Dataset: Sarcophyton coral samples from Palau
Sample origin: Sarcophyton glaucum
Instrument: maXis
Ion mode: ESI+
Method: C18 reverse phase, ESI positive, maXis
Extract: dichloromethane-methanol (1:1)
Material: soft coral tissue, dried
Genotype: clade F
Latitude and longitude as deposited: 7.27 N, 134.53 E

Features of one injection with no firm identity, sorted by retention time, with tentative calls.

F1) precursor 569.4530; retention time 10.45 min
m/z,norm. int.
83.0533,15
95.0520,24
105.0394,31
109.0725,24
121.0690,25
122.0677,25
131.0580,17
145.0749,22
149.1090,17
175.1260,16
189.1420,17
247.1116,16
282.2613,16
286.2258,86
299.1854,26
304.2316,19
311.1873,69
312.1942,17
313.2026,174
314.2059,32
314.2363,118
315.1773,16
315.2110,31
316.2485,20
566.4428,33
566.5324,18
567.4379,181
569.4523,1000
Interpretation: Formula: undetermined. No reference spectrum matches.

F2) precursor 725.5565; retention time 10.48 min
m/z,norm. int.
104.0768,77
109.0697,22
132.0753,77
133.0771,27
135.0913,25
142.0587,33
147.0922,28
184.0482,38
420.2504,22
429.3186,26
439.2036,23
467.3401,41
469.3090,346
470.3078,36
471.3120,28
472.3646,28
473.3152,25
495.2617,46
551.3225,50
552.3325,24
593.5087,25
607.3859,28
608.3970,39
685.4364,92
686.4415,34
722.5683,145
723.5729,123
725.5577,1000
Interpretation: Small ions: 147.0922 C9H11N2+, 135.0913 C8H11N2+. Formula: undetermined. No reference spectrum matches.

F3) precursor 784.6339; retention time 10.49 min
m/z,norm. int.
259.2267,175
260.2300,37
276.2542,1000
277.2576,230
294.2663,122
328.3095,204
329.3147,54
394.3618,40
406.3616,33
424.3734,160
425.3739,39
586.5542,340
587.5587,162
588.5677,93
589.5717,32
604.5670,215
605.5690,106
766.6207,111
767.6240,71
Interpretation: Precursor loses H2O to 766.6207, C6H12O6 to 604.5670. Formula: undetermined. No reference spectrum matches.

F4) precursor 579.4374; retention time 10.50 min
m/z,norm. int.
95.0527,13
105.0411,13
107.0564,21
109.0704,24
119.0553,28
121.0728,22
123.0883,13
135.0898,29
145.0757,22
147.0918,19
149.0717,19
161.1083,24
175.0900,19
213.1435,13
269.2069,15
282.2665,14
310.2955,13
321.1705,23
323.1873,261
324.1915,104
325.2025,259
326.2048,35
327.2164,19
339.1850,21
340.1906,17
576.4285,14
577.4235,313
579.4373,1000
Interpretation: Small ions: 147.0918 C9H11N2+, 145.0757 C9H9N2+. Formula: undetermined. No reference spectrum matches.

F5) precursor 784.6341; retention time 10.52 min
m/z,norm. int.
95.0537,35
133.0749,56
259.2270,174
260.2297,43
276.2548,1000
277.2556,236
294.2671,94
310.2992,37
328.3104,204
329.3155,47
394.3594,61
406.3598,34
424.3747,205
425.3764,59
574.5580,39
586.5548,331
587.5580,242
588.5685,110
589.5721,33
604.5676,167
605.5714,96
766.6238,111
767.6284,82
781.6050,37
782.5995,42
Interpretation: Precursor loses H2O to 766.6238, C6H12O6 to 604.5676. Formula: undetermined. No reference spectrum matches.

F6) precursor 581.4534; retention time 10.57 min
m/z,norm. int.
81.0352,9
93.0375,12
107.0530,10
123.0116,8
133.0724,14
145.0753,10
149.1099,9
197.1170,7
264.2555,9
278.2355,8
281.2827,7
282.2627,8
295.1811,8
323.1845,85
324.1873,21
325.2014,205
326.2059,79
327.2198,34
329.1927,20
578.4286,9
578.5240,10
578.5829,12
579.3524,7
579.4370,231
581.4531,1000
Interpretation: Formula candidates: C33H61N2O6+ (score 0.14, explains 46%). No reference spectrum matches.

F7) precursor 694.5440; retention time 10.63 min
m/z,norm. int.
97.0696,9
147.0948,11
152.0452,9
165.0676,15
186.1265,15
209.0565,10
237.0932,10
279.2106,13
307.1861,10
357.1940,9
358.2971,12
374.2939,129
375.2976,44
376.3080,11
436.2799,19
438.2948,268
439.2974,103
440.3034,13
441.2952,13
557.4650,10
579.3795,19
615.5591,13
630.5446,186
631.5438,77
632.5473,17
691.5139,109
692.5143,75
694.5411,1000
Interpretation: Reads as inorganic or metal-containing ion. A better scan would help confirm this.

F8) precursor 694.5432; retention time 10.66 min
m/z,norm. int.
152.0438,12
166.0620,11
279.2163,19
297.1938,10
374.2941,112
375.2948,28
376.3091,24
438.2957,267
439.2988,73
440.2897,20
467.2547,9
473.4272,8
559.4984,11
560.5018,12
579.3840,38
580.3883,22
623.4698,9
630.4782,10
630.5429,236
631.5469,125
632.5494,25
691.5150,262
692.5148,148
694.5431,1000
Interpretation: Reads as inorganic or metal-containing ion. A better scan would help confirm this.

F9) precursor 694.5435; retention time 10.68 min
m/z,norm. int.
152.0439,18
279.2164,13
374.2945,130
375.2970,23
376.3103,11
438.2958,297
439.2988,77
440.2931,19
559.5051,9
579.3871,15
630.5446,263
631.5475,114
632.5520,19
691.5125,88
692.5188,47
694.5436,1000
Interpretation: Reads as inorganic or metal-containing ion. A better scan would help confirm this.

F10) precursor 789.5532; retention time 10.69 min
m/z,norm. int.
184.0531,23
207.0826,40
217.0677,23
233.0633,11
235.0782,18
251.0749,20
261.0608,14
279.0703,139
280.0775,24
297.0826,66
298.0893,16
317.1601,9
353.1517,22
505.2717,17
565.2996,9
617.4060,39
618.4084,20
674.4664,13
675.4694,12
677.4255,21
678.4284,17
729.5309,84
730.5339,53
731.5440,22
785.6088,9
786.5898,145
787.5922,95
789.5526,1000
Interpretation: Precursor loses C2H4O2 to 729.5309. Formula: undetermined. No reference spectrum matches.

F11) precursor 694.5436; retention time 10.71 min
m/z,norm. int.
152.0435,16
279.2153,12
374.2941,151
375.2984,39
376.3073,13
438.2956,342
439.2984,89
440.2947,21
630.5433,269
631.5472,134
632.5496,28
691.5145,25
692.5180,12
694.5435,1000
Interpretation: Reads as inorganic or metal-containing ion. A better scan would help confirm this.

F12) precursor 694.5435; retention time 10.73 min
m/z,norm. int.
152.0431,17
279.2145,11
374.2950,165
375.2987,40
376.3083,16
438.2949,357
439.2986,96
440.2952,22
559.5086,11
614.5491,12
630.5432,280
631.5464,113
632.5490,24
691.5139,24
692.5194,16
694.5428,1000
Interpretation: Reads as inorganic or metal-containing ion. A better scan would help confirm this.

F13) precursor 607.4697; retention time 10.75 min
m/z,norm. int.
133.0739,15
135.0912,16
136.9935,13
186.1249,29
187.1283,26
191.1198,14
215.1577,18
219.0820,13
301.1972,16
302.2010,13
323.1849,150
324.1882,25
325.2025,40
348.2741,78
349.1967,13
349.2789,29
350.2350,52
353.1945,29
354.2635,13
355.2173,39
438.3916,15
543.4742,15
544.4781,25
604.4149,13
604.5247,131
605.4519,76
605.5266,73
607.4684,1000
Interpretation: Small ions: 135.0912 C8H11N2+. Formula: undetermined. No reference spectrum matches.

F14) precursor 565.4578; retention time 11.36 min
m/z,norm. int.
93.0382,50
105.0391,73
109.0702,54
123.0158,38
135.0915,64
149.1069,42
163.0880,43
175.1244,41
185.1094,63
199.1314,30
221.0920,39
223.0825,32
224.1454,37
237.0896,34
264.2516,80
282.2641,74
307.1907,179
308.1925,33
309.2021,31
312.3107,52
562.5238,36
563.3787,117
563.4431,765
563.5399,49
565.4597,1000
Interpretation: Small ions: 149.1069 C9H13N2+, 135.0915 C8H11N2+. Formula candidates: C33H61N2O5+ (score 0.16, explains 39%). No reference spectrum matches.

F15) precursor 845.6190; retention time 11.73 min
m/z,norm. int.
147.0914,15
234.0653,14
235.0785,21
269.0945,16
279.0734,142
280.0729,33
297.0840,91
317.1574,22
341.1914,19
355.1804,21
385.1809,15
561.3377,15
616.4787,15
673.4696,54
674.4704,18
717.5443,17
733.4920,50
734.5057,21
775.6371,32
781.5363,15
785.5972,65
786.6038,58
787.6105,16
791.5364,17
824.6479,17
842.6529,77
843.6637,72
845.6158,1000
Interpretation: Precursor loses C2H4O2 to 785.5972. Small ions: 147.0914 C9H11N2+. Formula: undetermined. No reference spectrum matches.

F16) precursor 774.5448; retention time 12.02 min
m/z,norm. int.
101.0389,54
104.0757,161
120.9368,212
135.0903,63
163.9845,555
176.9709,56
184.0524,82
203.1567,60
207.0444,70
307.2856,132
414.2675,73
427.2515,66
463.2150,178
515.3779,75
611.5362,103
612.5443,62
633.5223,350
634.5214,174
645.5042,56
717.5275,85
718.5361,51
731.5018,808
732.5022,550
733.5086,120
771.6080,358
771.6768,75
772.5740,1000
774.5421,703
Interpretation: Precursor loses C2H8NO4P to 633.5223. Small ions: 101.0389 C8H5+. Formula: undetermined. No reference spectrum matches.

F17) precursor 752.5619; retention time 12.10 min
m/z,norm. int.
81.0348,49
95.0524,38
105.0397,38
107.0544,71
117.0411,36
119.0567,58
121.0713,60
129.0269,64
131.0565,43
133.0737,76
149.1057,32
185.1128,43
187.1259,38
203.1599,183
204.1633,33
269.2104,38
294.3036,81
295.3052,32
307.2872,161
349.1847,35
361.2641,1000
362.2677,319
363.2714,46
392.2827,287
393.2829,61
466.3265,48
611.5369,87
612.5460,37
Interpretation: Tentatively the lipid PE O-38:5 (C43H78NO7P, [M+H]+). A better scan would help confirm this.

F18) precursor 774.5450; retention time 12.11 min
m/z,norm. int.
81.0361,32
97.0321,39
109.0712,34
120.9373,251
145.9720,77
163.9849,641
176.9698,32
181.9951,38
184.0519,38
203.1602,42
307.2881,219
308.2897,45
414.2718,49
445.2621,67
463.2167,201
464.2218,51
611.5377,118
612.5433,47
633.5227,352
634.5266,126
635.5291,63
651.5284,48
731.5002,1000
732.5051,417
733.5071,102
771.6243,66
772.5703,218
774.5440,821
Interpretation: Tentatively the lipid PE O-38:5 (C43H78NO7P, [M+Na]+). This ion alone may not settle the call.
Assigned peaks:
  731.5002 C41H73NaO7P+ (C2H5N lost)
  774.5440 precursor

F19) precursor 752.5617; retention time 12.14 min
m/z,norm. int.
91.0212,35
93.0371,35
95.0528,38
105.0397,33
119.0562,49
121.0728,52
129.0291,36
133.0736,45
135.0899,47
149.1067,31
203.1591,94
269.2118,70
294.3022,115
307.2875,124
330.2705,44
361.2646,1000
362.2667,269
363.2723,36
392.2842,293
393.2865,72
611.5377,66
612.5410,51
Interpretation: Tentatively the lipid PE O-38:5 (C43H78NO7P, [M+H]+). A better scan would help confirm this.
Assigned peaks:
  269.2118 C16H29O3+
  611.5377 C41H71O3+ (C2H8NO4P lost)
